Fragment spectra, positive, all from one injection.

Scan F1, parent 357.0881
strong (>30%): 182.0247 198.0528 [C10H9NNaO2+] 357.0889 [precursor]
medium (5-30%): 181.0738 [C10H10N2Na+] 228.0080 239.0790 [C12H12N2NaO2+] 253.1312 [C14H18N2NaO+] 313.0984 [C15H18N2NaO2S+]
weak (<5%): 213.1385 285.1036 [C14H18N2NaOS+] 329.0932
[M+Na]+ of C16H18N2O4S; probably Penicillin G, CC1(C)SC2C(NC(=O)Cc3ccccc3)C(=O)N2C1C(=O)O or a near isomer. Confidence 0.89. Elutes at 3.8 min.
Chance of each structure for C16H18N2O4S [M+Na]+: Penicillin G, CC1(C)SC2C(NC(=O)Cc3ccccc3)C(=O)N2C1C(=O)O: 89%; other: 11%

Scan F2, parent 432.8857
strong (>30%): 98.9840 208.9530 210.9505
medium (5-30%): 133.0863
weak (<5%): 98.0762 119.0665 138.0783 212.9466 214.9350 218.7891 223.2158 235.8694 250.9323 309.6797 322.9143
Reads as inorganic or metal-containing ion. Confidence 0.80. Elutes at 3.7 min.

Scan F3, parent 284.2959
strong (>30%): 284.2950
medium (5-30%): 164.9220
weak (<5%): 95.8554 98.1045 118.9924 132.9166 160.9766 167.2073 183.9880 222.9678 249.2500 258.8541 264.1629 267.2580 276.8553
Ion formula probably C18H38NO+. Elutes at 2.2 min.

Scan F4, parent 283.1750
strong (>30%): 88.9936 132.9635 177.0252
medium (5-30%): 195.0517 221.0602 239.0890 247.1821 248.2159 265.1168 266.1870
Ion formula C12H27O7+; adduct and structure open. A better scan would help confirm this. Much of the strong signal is not assigned to this ion. Elutes at 3.2 min.

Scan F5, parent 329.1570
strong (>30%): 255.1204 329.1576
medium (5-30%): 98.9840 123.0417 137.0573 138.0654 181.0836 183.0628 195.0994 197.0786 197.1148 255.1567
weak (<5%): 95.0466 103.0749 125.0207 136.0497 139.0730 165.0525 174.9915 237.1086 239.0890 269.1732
Mass differences fit C2H2O3 to 255.1567, C5H8O4 to 197.1148. Formula candidates: C14H26NaO7+ (score 0.20, explains 98%). Elutes at 4.1 min.

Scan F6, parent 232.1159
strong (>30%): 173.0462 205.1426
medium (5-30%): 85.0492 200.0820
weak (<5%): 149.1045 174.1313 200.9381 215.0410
Ion formula probably C8H19NNaO5+. This ion alone may not settle the call. Much of the strong signal is not assigned to this ion. Elutes at 3.3 min.

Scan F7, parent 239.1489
strong (>30%): 133.0860 [C6H13O3+]
medium (5-30%): 151.0967 [C6H15O4+] 177.1123 [C8H17O4+] 195.1230 [C8H19O5+] 239.1495 [precursor]
[M+H]+ of C10H22O6; best candidate, uncertain: pentaethylene glycol, OCCOCCOCCOCCOCCO. Class: Organooxygen compounds. Confidence 0.68. Elutes at 2.9 min.
Chance of each structure for C10H22O6 [M+H]+: pentaethylene glycol, OCCOCCOCCOCCOCCO: 68%; other: 32%

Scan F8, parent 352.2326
strong (>30%): 97.0646 [C6H9O+] 101.0593 [C5H9O2+] 111.0804 [C7H11O+] 113.0597 [C6H9O2+] 131.0704 [C6H11O3+]
medium (5-30%): 95.0486 [C6H7O+] 95.0853 [C7H11+] 99.0439 [C5H7O2+] 113.0227 [C5H5O3+] 115.0752 [C6H11O2+] 123.0808 [C8H11O+] 137.0966 [C9H13O+] 174.1595 306.2071 334.2029 335.2300
weak (<5%): 92.1139 123.1223 196.8718 215.0825 233.8109 246.8034
Likely formula C16H30O7 ([M+NH4]+, ion C16H34NO7+). Confidence 0.85. Elutes at 3.1 min.

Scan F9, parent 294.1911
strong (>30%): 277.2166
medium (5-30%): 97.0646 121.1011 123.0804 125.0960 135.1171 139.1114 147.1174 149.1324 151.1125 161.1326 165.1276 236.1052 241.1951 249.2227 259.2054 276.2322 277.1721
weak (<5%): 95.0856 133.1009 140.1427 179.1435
Ion formula probably C13H28NO6+. This ion alone may not settle the call. Much of the strong signal is not assigned to this ion. Elutes at 4.2 min.

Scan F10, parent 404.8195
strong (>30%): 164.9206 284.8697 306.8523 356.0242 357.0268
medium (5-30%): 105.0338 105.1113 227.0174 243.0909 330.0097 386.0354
Reads as inorganic or metal-containing ion. A better scan would help confirm this. Confidence 0.78. Elutes at 2.6 min.

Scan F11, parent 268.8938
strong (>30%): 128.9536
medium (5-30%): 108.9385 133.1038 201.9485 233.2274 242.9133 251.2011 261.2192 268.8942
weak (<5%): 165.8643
Reads as inorganic or metal-containing ion. Confidence 0.80. Elutes at 1.9 min.

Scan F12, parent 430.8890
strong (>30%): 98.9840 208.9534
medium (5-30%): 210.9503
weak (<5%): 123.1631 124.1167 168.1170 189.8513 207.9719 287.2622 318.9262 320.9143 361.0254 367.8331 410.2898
Reads as inorganic or metal-containing ion. Confidence 0.80. Elutes at 3.6 min.

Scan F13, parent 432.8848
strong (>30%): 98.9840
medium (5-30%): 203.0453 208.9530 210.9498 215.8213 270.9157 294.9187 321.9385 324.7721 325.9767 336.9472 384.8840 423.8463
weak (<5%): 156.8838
Reads as inorganic or metal-containing ion. Confidence 0.80. Elutes at 2.5 min.

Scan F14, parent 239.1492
strong (>30%): 133.0860 [C6H13O3+ (piece *CCOCCOCCO)]
medium (5-30%): 123.0800 [C8H11O+] 123.1171 [C9H15+] 151.0973 [C6H15O4+ (piece *OCCOCCOCCO)] 166.0855 177.1123 [C8H17O4+ (piece *CCOCCOCCOCCO)] 181.0845 195.1226 [C8H19O5+] 221.1166 222.1495
weak (<5%): 123.0416 132.0660 166.1210 179.1055 179.1453 193.1231 198.1419 221.1527
Likely pentaethylene glycol, OCCOCCOCCOCCOCCO (C10H22O6, [M+H]+). Confidence 0.75. Elutes at 3.9 min.
Chance of each structure for C10H22O6 [M+H]+: pentaethylene glycol, OCCOCCOCCOCCOCCO: 75%; other: 25%

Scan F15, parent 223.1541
strong (>30%): 117.0910 [C6H13O2+] 133.0861 [C6H13O3+]
medium (5-30%): 123.0804 [C8H11O+] 177.1124 [C8H17O4+] 179.1278 [C8H19O4+] 207.0328 223.1581
weak (<5%): 113.0592 135.1023 149.0960 161.1174 [C8H17O3+] 163.1122 177.1275 205.0858 205.1221 206.1155
[M+H]+ of C10H22O5; best candidate, uncertain: 3,6,9,12-Tetraoxatetradecan-1-ol, CCOCCOCCOCCOCCO. Confidence 0.68. Elutes at 3.9 min.
Chance of each structure for C10H22O5 [M+H]+: 3,6,9,12-Tetraoxatetradecan-1-ol, CCOCCOCCOCCOCCO: 68%; other: 32%

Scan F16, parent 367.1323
strong (>30%): 160.0430 [C6H10NO2S+ (piece *C1NC(C(=O)O)C(C)(C)S1)] 217.0646
medium (5-30%): 114.0373 [C5H8NS+] 116.0707 [C5H10NO2+] 176.0710 [C10H10NO2+] 200.0381 [C8H10NO3S+] 208.0972 [C11H14NO3+ (piece *C(NC(=O)Cc1ccccc1)C(=O)OC)] 220.0431 [C11H10NO2S+] 232.0642 [C9H14NO4S+ (piece *C(C(=O)OC)C1NC(C(=O)O)C(C)(C)S1)] 234.0587 [C12H12NO2S+] 317.0959 [C16H17N2O3S+] 335.1066 [C16H19N2O4S+]
weak (<5%): 90.0548 91.0540 172.0431 203.0819 [C11H11N2O2+] 367.1330 [precursor]
Likely COC(=O)C(NC(=O)Cc1ccccc1)C1NC(C(=O)O)C(C)(C)S1 (C17H22N2O5S, [M+H]+). Class: Carboxylic acids and derivatives. Confidence 0.72. Elutes at 2.7 min.
Chance of each structure for C17H22N2O5S [M+H]+: COC(=O)C(NC(=O)Cc1ccccc1)C1NC(C(=O)O)C(C)(C)S1: 72%; other: 28%

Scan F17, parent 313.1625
strong (>30%): 181.0838 [C8H14NaO3+] 313.1620 [precursor]
medium (5-30%): 123.0417 [C5H8NaO2+] 138.0654 140.1436 183.0630 [C7H12NaO4+] 195.0993 [C9H16NaO3+] 255.1203 [C11H20NaO5+]
weak (<5%): 137.0572 239.1260 [C11H20NaO4+] 271.1661 283.1156
Likely formula C14H26O6 ([M+Na]+, ion C14H26NaO6+). Confidence 0.87. Elutes at 4.0 min.

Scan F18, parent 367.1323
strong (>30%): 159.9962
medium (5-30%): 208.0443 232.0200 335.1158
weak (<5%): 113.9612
Ion formula C17H23N2O5S+; adduct and structure open. A better scan would help confirm this. Elutes at 3.8 min.

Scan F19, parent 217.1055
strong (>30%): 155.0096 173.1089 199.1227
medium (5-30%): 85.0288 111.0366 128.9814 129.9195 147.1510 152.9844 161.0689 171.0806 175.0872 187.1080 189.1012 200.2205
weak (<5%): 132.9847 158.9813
Ion formula C9H14N4NaO+; adduct and structure open. A better scan would help confirm this. Much of the strong signal is not assigned to this ion. Elutes at 3.6 min.

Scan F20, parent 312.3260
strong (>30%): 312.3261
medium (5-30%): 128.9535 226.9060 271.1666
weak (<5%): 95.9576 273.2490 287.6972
Ion formula C20H42NO+; adduct and structure open. A better scan would help confirm this. Elutes at 1.8 min.

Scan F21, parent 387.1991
strong (>30%): 123.0416 [C5H8NaO2+] 181.0837 [C8H14NaO3+] 183.0629 [C7H12NaO4+] 195.0993 [C9H16NaO3+] 239.1257 [C11H20NaO4+] 255.1204 [C11H20NaO5+] 255.1568 [C12H24NaO4+] 313.1623 [C14H26NaO6+] 313.1988 [C15H30NaO5+] 387.2004 [precursor]
medium (5-30%): 137.0573 [C6H10NaO2+] 138.0654 139.0732 [C6H12NaO2+] 197.0789 [C8H14NaO4+] 197.1149 [C9H18NaO3+] 237.1464 [C12H22NaO3+] 253.1412 [C12H22NaO4+] 269.1737 327.2130
weak (<5%): 125.0202 [C4H6NaO3+] 165.0516 [C7H10NaO3+] 193.1186
Likely formula C17H32O8 ([M+Na]+, ion C17H32NaO8+). Confidence 0.85. Elutes at 4.4 min.

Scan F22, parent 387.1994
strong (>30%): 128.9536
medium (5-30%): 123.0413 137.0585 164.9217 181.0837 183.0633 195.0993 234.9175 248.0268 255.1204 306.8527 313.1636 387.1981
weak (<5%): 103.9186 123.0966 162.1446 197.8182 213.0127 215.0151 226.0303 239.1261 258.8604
Ion formula probably C17H32NaO8+. A better scan would help confirm this. Much of the strong signal is not assigned to this ion. Elutes at 3.4 min.

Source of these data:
Organism: Homo sapiens
MS platform: LTQ Orbitrap Velos
Study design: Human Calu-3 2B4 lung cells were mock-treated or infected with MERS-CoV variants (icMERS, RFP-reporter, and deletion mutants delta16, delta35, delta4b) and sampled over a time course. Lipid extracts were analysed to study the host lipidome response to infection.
Treatment: MERS-CoV delta4b mutant infection
Time: 7 hours
Material: Calu-3 2B4 cells
Method: lipidomics, positive mode
Dataset: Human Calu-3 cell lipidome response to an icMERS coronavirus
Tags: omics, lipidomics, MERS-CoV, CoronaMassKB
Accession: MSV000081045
